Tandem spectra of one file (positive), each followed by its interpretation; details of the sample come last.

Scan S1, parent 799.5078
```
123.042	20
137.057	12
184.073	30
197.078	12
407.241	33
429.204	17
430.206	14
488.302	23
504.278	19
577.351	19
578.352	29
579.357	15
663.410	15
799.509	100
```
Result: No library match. No confident formula. Eluted at 6.6 min.

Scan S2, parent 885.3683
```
91.054	10 "C7H7+"
119.086	66 "C9H11+"
377.055	10 "C14H19O8P2+"
495.133	10 "C23H29O8P2+"
649.211	27
650.213	9
689.243	31
690.244	14
729.274	9 "C41H47O8P2+"
767.290	58
768.292	31 "C51H46O3P2+•"
807.320	39 "C47H53O8P2+"
808.325	19
885.368	100 "C53H59O8P2+ precursor"
```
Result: [M+H]+ of C53H58O8P2; best candidate, uncertain: CC(C)(c1ccccc1)c1ccc(OP2(=O)OCC3(CO2)COP(=O)(Oc2ccc(C(C)(C)c4ccccc4)cc2C(C)(C)c2ccccc2)OC3)c(C(C)(C)c2ccccc2)c1. Confidence 0.55. Eluted at 6.7 min.
Chance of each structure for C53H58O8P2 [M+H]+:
- 0.55 CC(C)(c1ccccc1)c1ccc(OP2(=O)OCC3(CO2)COP(=O)(Oc2ccc(C(C)(C)c4ccccc4)cc2C(C)(C)c2ccccc2)OC3)c(C(C)(C)c2ccccc2)c1
- 0.45 not listed

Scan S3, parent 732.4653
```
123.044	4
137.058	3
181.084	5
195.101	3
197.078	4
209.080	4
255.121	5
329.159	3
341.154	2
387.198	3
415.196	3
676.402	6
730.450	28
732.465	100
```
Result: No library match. No confident formula. Neutral losses: C4H8 to 676.402. Eluted at 6.7 min.

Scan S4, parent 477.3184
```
122.098	38
123.041	25
123.081	19
125.059	23 "C7H9O2+"
153.055	64 "C8H9O3+"
171.066	70 "C8H11O4+"
365.192	39
417.298	26 "C24H42NaO4+"
456.327	19
457.327	19
474.344	22
475.343	35
475.409	41
477.321	100 "C26H46NaO6+ precursor"
```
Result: Likely formula C26H46O6 ([M+Na]+, ion C26H46NaO6+). A better scan would help confirm this. Confidence 0.83. Eluted at 6.7 min.

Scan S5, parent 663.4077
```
123.040	2
137.056	1
151.072	2 "C7H12NaO2+"
181.085	1
193.084	1 "C9H14NaO3+"
255.120	1 "C11H20NaO5+"
279.157	7 "C14H24NaO4+"
329.154	2 "C23H21O2+"
341.154	1 "C24H21O2+"
407.242	2
607.346	8 "C31H52NaO10+"
608.349	3
661.434	1
663.408	100 "C35H60NaO10+ precursor"
```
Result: Likely formula C35H60O10 ([M+Na]+, ion C35H60NaO10+). Confidence 0.75. Eluted at 6.8 min.

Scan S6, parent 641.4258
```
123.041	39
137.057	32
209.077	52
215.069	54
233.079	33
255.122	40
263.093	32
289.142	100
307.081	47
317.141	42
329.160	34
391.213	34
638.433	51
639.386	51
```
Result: Best ion formula, uncertain: C35H61O10+. This ion alone may not settle the call. Eluted at 6.8 min.

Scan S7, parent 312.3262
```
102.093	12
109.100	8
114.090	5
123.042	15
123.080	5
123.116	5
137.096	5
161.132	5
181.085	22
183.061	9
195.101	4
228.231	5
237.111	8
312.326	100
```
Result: Best ion formula, uncertain: C20H42NO+. This spectrum alone may not be enough to confirm it. Eluted at 6.8 min.

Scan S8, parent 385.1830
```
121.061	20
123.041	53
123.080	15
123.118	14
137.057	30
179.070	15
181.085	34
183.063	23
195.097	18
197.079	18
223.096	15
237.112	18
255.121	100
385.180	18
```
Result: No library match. No confident formula. Eluted at 6.9 min.

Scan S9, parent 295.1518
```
107.069	13
109.066	18
109.100	15
121.089	18
123.042	24
123.079	25
165.053	11 "C7H10NaO3+"
165.088	25 "C8H14NaO2+"
173.132	12 "C13H17+"
179.071	37
237.111	100 "C11H18NaO4+"
293.130	20
293.173	25
295.151	42 "C14H24NaO5+ precursor"
```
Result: Best ion formula, uncertain: C14H24NaO5+. Confidence 0.59. Eluted at 7.0 min.

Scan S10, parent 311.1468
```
109.101	19 "C8H13+"
121.063	18 "C6H10NaO+"
121.099	15
123.042	29
123.080	35
137.057	15 "C6H10NaO2+"
139.076	14 "C8H11O2+"
181.084	100 "C8H14NaO3+"
251.089	25 "C11H16NaO5+"
251.126	21 "C12H20NaO4+"
253.105	16 "C11H18NaO5+"
309.130	34
309.168	18
311.145	16 "C14H24NaO6+ precursor"
```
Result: Best ion formula, uncertain: C14H24NaO6+. Confidence 0.83. Eluted at 7.1 min.

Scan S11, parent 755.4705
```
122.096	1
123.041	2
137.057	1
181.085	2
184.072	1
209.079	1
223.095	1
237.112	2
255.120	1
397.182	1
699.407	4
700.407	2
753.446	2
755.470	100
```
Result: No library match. No confident formula. Neutral losses: C4H8 to 699.407. Small ions: 122.096 C8H12N+. Eluted at 7.1 min.

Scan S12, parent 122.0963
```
77.039	4 "C6H5+"
79.055	14 "C6H7+"
80.058	4
81.069	3 "C6H9+"
82.063	2
92.048	2
93.065	1
95.051	2
105.044	5
106.065	28 "C7H8N+"
107.072	25 "C7H9N+•"
120.081	12
122.097	100 "C8H12N+ precursor"
```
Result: Likely formula C8H11N ([M+H]+, ion C8H12N+). Confidence 0.89. Eluted at 7.2 min.
Chance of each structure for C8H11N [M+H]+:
- 0.21 2,4,6-Trimethylpyridine, Cc1cc(C)nc(C)c1
- 0.04 3,5-Xylidine, Cc1cc(C)cc(N)c1
- 0.03 2,3-Xylidine, Cc1cccc(N)c1C
- 0.03 2,4-Dimethylaniline, Cc1ccc(N)c(C)c1
- 0.69 not listed

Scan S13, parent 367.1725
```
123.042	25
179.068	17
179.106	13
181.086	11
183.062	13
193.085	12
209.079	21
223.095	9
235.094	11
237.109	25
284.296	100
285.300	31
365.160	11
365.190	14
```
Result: Best ion formula, uncertain: C17H28NaO7+. This spectrum alone may not be enough to confirm it. Eluted at 7.2 min.

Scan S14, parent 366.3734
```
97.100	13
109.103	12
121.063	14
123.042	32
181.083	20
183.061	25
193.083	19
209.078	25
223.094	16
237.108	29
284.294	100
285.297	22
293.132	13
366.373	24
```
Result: A weak lead: FA 24:1 amide, C24H47NO, [M+H]+. Much of the strong signal is not assigned to this ion. Eluted at 7.3 min.

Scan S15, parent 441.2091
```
121.061	40
122.097	46
123.041	100
137.058	36 "C6H10NaO2+"
179.069	45 "C8H12NaO3+"
181.084	61 "C8H14NaO3+"
193.083	51
195.099	48 "C9H16NaO3+"
209.078	35 "C9H14NaO4+"
223.096	51
237.109	57
251.123	49
255.121	62 "C11H20NaO5+"
439.232	34
```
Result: Likely formula C20H34O9 ([M+Na]+, ion C20H34NaO9+). A better scan would help confirm this. Confidence 0.78. Eluted at 7.3 min.

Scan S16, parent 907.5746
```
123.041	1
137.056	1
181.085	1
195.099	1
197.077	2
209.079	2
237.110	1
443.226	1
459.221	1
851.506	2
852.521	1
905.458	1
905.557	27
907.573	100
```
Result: Best ion formula, uncertain: C48H84NaO14+. A better scan would help confirm this. Eluted at 7.4 min.

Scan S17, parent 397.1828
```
121.101	29 "C9H13+"
122.098	21
165.052	22 "C7H10NaO3+"
181.083	28 "C8H14NaO3+"
183.065	31 "C9H11O4+"
193.086	21 "C11H13O3+"
195.101	34 "C11H15O3+"
209.079	100 "C9H14NaO4+"
223.093	31 "C10H16NaO4+"
237.110	41 "C11H18NaO4+"
267.122	72
394.348	31
395.207	22
397.181	33 "C18H30NaO8+ precursor"
```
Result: Likely formula C18H30O8 ([M+Na]+, ion C18H30NaO8+). A better scan would help confirm this. Confidence 0.82. Eluted at 7.4 min.

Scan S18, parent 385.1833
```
121.064	24 "C8H9O+"
123.041	48
137.057	24 "C6H10NaO2+"
137.096	13 "C9H13O+"
138.066	13
165.053	16 "C7H10NaO3+"
179.071	11 "C10H11O3+"
181.083	39 "C8H14NaO3+"
183.063	42 "C7H12NaO4+"
193.083	11 "C9H14NaO3+"
195.100	14
255.121	100 "C11H20NaO5+"
256.125	14
383.204	13
```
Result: Best ion formula, uncertain: C17H30NaO8+. Confidence 0.60. Eluted at 7.5 min.

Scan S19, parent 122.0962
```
48.959	1
66.048	1
77.040	5
79.054	15 "C6H7+"
80.054	3
81.071	6 "C6H9+"
92.051	1
95.048	3
105.046	7
106.065	19 "C7H8N+"
107.074	21 "C7H9N+•"
108.075	1
120.081	8
122.096	100 "C8H12N+ precursor"
```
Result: Likely formula C8H11N ([M+H]+, ion C8H12N+). Confidence 0.89. Eluted at 7.7 min.
Chance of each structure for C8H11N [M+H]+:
- 0.21 2,4,6-Trimethylpyridine, Cc1cc(C)nc(C)c1
- 0.04 3,5-Xylidine, Cc1cc(C)cc(N)c1
- 0.03 2,3-Xylidine, Cc1cccc(N)c1C
- 0.03 2,4-Dimethylaniline, Cc1ccc(N)c(C)c1
- 0.69 not listed

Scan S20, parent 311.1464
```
109.101	17 "C8H13+"
121.063	27 "C6H10NaO+"
121.102	15 "C9H13+"
123.041	17
165.050	15
181.083	100 "C8H14NaO3+"
183.063	28 "C7H12NaO4+"
195.101	19
237.109	21 "C11H18NaO4+"
251.088	14 "C11H16NaO5+"
251.124	30
309.131	48
309.166	26
311.143	24
```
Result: Best ion formula, uncertain: C14H24NaO6+. This spectrum alone may not be enough to confirm it. Confidence 0.63. Eluted at 7.8 min.

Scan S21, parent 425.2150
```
122.097	37
123.041	100
137.056	33 "C6H10NaO2+"
179.104	41 "C9H16NaO2+"
181.084	54 "C8H14NaO3+"
183.061	45
193.083	36
195.100	36 "C9H16NaO3+"
209.078	38 "C9H14NaO4+"
223.096	40 "C12H15O4+"
235.133	44 "C14H19O3+"
237.111	63 "C11H18NaO4+"
295.153	48 "C16H23O5+"
425.215	41 "C20H34NaO8+ precursor"
```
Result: Likely formula C20H34O8 ([M+Na]+, ion C20H34NaO8+). Confidence 0.88. Eluted at 7.8 min.

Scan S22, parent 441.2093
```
122.095	41
123.041	100
137.056	48 "C6H10NaO2+"
177.091	35 "C11H13O2+"
179.067	45 "C8H12NaO3+"
181.085	69 "C8H14NaO3+"
193.085	44
195.100	58 "C9H16NaO3+"
197.080	52
209.079	73 "C9H14NaO4+"
237.109	49 "C11H18NaO4+"
237.146	49 "C12H22NaO3+"
255.121	44 "C11H20NaO5+"
439.237	40
```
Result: Likely formula C20H34O9 ([M+Na]+, ion C20H34NaO9+). A better scan would help confirm this. Confidence 0.81. Eluted at 7.9 min.

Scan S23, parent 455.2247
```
122.096	44
123.041	50
137.057	37 "C6H10NaO2+"
181.083	30 "C8H14NaO3+"
197.077	35
209.079	100 "C9H14NaO4+"
223.094	42 "C10H16NaO4+"
237.111	30 "C13H17O4+"
253.107	25 "C13H17O5+"
255.120	34 "C11H20NaO5+"
267.122	24 "C14H19O5+"
325.162	39 "C15H26NaO6+"
453.219	25
455.228	34 "C21H36NaO9+ precursor"
```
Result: Likely formula C21H36O9 ([M+Na]+, ion C21H36NaO9+). A better scan would help confirm this. Confidence 0.76. Eluted at 8.0 min.

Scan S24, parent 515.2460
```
123.042	100
137.057	60 "C6H10NaO2+"
165.053	33 "C7H10NaO3+"
179.068	38 "C8H12NaO3+"
181.083	78 "C8H14NaO3+"
183.064	47 "C7H12NaO4+"
197.078	43 "C8H14NaO4+"
209.078	47 "C9H14NaO4+"
211.096	41 "C11H15O4+"
237.109	36
253.105	36 "C11H18NaO5+"
255.122	77 "C13H19O5+"
267.123	36 "C14H19O5+"
269.137	38 "C14H21O5+"
```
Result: Best ion formula, uncertain: C23H40NaO11+. A better scan would help confirm this. Confidence 0.75. Eluted at 8.0 min.

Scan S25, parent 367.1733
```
123.042	52
123.080	20
137.057	23 "C6H10NaO2+"
165.052	17 "C7H10NaO3+"
179.066	19
179.103	18
193.083	18 "C9H14NaO3+"
195.097	19
209.079	47 "C9H14NaO4+"
223.096	28 "C12H15O4+"
237.109	100
307.149	17
309.169	18
365.191	36
```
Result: Best ion formula, uncertain: C17H28NaO7+. This spectrum alone may not be enough to confirm it. Confidence 0.69. Eluted at 8.0 min.

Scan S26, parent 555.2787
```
122.095	47
123.042	100
137.057	31 "C6H10NaO2+"
181.084	63 "C8H14NaO3+"
195.100	31 "C9H16NaO3+"
209.081	25 "C11H13O4+"
223.094	38 "C10H16NaO4+"
237.111	53 "C11H18NaO4+"
251.126	34 "C12H20NaO4+"
253.110	25
267.121	27 "C12H20NaO5+"
295.151	33 "C14H24NaO5+"
311.151	38 "C16H23O6+"
313.164	25 "C16H25O6+"
```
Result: Best ion formula, uncertain: C26H44NaO11+. A better scan would help confirm this. Confidence 0.63. Eluted at 8.0 min.

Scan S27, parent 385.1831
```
121.062	38 "C6H10NaO+"
123.042	58
137.057	19 "C6H10NaO2+"
138.064	10
165.052	18 "C7H10NaO3+"
179.105	15 "C9H16NaO2+"
181.085	32 "C8H14NaO3+"
183.064	49 "C7H12NaO4+"
195.099	12 "C9H16NaO3+"
197.079	18 "C8H14NaO4+"
209.078	11 "C9H14NaO4+"
237.110	21 "C11H18NaO4+"
253.106	15 "C11H18NaO5+"
255.121	100 "C11H20NaO5+"
```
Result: Best ion formula, uncertain: C17H30NaO8+. Confidence 0.60. Eluted at 8.1 min.

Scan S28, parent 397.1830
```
123.041	52
167.067	24
183.061	22
193.084	29 "C9H14NaO3+"
195.098	21 "C9H16NaO3+"
207.099	43 "C10H16NaO3+"
209.079	100 "C9H14NaO4+"
223.093	44 "C10H16NaO4+"
237.111	48 "C11H18NaO4+"
255.123	22 "C13H19O5+"
267.120	64 "C12H20NaO5+"
269.102	22 "C13H17O6+"
394.351	48
395.201	30
```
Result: Likely formula C18H30O8 ([M+Na]+, ion C18H30NaO8+). A better scan would help confirm this. Confidence 0.83. Eluted at 8.3 min.

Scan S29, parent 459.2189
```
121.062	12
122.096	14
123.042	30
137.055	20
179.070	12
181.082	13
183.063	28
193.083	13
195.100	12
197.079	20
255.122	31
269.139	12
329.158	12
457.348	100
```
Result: Likely magnesium adduct ion: MgC16H38N3O8Cl+. Confidence 0.85. Eluted at 8.3 min.

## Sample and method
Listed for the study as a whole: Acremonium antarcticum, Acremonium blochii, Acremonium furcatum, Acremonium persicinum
MS platform: impact HD
Preparation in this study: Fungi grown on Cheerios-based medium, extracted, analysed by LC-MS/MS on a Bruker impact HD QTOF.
Study design: Fungal isolates from a culture collection were grown on a Cheerios-based medium and profiled by LC-MS/MS for molecular networking. The runs include many fungal isolates, medium-only Cheerios controls, blanks and pooled QC.
Method: LC-MS/MS, Bruker impact HD
Medium: Cheerios-based medium
Study: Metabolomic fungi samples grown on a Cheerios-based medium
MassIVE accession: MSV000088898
